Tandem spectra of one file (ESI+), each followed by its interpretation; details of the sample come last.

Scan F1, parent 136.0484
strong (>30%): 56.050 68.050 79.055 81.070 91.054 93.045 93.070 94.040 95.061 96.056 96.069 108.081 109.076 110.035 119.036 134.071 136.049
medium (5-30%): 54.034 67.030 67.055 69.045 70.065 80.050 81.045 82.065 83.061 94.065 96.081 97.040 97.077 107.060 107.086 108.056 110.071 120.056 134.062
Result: Ion formula C4H7N3NaO+; adduct and structure open. This ion alone may not settle the call. Retention time: 247 s.

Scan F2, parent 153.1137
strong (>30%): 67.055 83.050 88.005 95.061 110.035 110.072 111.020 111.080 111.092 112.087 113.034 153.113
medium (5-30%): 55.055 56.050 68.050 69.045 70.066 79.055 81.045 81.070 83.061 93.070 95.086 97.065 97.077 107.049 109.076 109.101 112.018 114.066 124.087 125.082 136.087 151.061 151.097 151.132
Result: Ion formula C7H13N4+; adduct and structure open. Retention time: 244 s.
Peaks: 153.113 C7H13N4+ (precursor); 136.087 C7H10N3+; 125.082 C5H9N4+; 124.087 C6H10N3+; 112.087 C5H10N3+; 111.092 C6H11N2+; 110.072 C5H8N3+; 109.076 C6H9N2+; 97.077 C5H9N2+; 95.061 C5H7N2+; 83.061 C4H7N2+; 81.045 C4H5N2+; 70.066 C4H8N+; 69.045 C3H5N2+; 68.050 C4H6N+; 67.055 C5H7+; 56.050 C3H6N+; 55.055 C4H7+

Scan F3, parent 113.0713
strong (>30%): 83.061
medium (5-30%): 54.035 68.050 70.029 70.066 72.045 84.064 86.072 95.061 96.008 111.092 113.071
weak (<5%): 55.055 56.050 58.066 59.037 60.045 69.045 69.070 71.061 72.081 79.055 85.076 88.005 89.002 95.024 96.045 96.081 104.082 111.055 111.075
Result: C5H9N2O+; most likely C5H8N2O as [M+H]+. No structure assigned. Retention time: 258 s.
Peaks: 113.071 C5H9N2O+ (precursor); 95.061 C5H7N2+; 83.061 C4H7N2+; 72.045 C3H6NO+; 70.066 C4H8N+; 70.029 C3H4NO+; 68.050 C4H6N+; 54.035 C3H4N+

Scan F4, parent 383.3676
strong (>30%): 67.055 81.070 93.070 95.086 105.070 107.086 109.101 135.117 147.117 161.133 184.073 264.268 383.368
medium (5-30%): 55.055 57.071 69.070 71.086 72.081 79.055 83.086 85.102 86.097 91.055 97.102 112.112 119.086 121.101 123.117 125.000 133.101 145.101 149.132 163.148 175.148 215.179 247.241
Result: Small ions: 163.148 C12H19+, 161.133 C12H17+, 149.132 C11H17+, 147.117 C11H15+, 145.101 C11H13+, 135.117 C10H15+, 133.101 C10H13+, 123.117 C9H15+, 121.101 C9H13+, 119.086 C9H11+, 112.112 C7H14N+, 109.101 C8H13+, 107.086 C8H11+, 105.070 C8H9+, 97.102 C7H13+, 95.086 C7H11+, 93.070 C7H9+, 91.055 C7H7+, 86.097 C5H12N+, 85.102 C6H13+, 83.086 C6H11+, 81.070 C6H9+, 79.055 C6H7+, 72.081 C4H10N+, 71.086 C5H11+, 69.070 C5H9+, 67.055 C5H7+, 57.071 C4H9+, 55.055 C4H7+. Possible markers: 91.055 (benzyl or tropylium). No formula scored well. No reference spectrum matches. Retention time: 241 s.

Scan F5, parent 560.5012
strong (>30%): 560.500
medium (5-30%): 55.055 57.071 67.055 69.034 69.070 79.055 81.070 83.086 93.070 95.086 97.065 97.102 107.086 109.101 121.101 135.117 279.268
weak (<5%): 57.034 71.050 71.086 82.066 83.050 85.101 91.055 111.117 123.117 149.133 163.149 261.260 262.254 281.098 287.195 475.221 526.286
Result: C34H67NNaO3+; most likely C34H67NO3 as [M+Na]+. No structure assigned. Retention time: 258 s.
Peaks: 560.500 C34H67NNaO3+ (precursor); 279.268 C19H35O+; 262.254 C18H32N+; 163.149 C12H19+; 149.133 C11H17+; 135.117 C10H15+; 123.117 C9H15+; 121.101 C9H13+; 111.117 C8H15+; 109.101 C8H13+; 107.086 C8H11+; 97.102 C7H13+; 97.065 C6H9O+; 95.086 C7H11+; 93.070 C7H9+; 91.055 C7H7+; 85.101 C6H13+; 83.086 C6H11+; 83.050 C5H7O+; 82.066 C5H8N+; 81.070 C6H9+; 79.055 C6H7+; 71.086 C5H11+; 71.050 C4H7O+; 69.070 C5H9+; 69.034 C4H5O+; 67.055 C5H7+; 57.071 C4H9+; 57.034 C3H5O+; 55.055 C4H7+

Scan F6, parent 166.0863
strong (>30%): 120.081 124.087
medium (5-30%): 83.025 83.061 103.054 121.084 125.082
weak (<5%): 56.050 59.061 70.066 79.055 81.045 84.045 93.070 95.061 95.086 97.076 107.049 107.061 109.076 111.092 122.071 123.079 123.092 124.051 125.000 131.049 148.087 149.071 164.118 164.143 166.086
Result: Likely Phenylalanine, NC(Cc1ccccc1)C(=O)O (C9H11NO2, [M+H]+). Likely class: Carboxylic acids and derivatives. Retention time: 253 s.
Ranked candidates for C9H11NO2 [M+H]+: Phenylalanine, NC(Cc1ccccc1)C(=O)O 0.88; not listed 0.12
Peaks: 166.086 C9H12NO2+ (precursor); 120.081 C8H10N+ phenylalanine immonium; 103.054 C8H7+

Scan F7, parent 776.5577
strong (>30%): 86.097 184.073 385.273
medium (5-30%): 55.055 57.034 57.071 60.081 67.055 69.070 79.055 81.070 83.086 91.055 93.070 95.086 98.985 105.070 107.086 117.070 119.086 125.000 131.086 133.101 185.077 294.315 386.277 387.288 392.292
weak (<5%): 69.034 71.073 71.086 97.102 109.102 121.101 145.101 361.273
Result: Best ion formula, uncertain: C45H79NO7P+. Retention time: 252 s.
Peaks: 392.292 C20H43NO4P+; 361.273 C23H37O3+; 294.315 C20H40N+; 184.073 C5H15NO4P+; 133.101 C10H13+; 131.086 C10H11+; 125.000 C2H6O4P+; 121.101 C9H13+; 119.086 C9H11+; 117.070 C9H9+; 109.102 C8H13+; 107.086 C8H11+; 105.070 C8H9+; 98.985 H4O4P+; 95.086 C7H11+; 93.070 C7H9+; 91.055 C7H7+; 86.097 C5H12N+; 83.086 C6H11+; 81.070 C6H9+; 79.055 C6H7+; 71.086 C5H11+; 69.070 C5H9+; 67.055 C5H7+; 60.081 C3H10N+; 57.071 C4H9+; 57.034 C3H5O+; 55.055 C4H7+

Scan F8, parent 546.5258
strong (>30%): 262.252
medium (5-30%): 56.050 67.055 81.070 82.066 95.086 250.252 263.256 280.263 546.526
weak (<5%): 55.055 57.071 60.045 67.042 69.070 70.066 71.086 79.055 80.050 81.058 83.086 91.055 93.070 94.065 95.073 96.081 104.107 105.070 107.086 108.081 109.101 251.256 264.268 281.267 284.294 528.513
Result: Tentatively the lipid Cer 36:2;O2 (C36H69NO3, [M+H-H2O]+). Retention time: 253 s.
Peaks: 546.526 C36H68NO2+ (precursor); 280.263 C18H34NO+; 262.252 C18H32N+; 250.252 C17H32N+; 96.081 C6H10N+; 95.086 C7H11+; 93.070 C7H9+; 82.066 C5H8N+; 81.070 C6H9+; 79.055 C6H7+; 67.055 C5H7+; 56.050 C3H6N+; 55.055 C4H7+

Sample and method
Organism or sample type: Mus musculus
Mass spectrometer: Q Exactive Plus
This injection: material: large intestine tissue; intestine segment position: A; treatment: benznidazole; health: acute Chagas disease (T. cruzi infected); time: 10 days of treatment
Data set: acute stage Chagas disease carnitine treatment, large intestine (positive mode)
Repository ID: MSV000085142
